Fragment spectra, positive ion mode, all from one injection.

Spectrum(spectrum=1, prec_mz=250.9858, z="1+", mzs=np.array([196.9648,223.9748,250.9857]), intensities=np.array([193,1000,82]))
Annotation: Reads as inorganic or metal-containing ion. This scan alone may not settle the call. Confidence 0.78. RT 21.6 min. Energy setting: 18.

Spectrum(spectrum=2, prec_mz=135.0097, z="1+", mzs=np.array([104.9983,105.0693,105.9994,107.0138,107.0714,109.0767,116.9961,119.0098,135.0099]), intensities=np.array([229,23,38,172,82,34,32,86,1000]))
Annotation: Neutral losses: CO to 107.0138, CH2O to 104.9983. RT 21.6 min. Energy setting: 8.

Spectrum(spectrum=3, prec_mz=338.3391, z="1+", mzs=np.array([100.0744,101.0952,107.0850,109.0990,111.1162,113.0699,114.0911,121.0999,126.0777,135.1144,137.1307,139.1107,212.1343,223.9718,303.3063,320.1584,321.1455,338.3348]), intensities=np.array([1000,333,610,399,398,431,728,429,298,972,397,246,255,285,322,256,296,313]), ann=["C5H10NO+","C6H13O+","C8H11+","C8H13+","C8H15+","","C6H12NO+","C9H13+","","C10H15+","C10H17+","C9H15O+","","","","","","C22H44NO+ precursor"])
Annotation: Best ion formula, uncertain: C22H44NO+. Confidence 0.90. RT 21.6 min. Energy setting: 24.6.

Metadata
Organism: Homo sapiens
MS platform: Agilent 6550 QTOF
Run details: method: HILIC positive mode; material: follicular fluid; clinical group: unexplained infertility; sample source: Follicular fluid; fertility status: UI
Study: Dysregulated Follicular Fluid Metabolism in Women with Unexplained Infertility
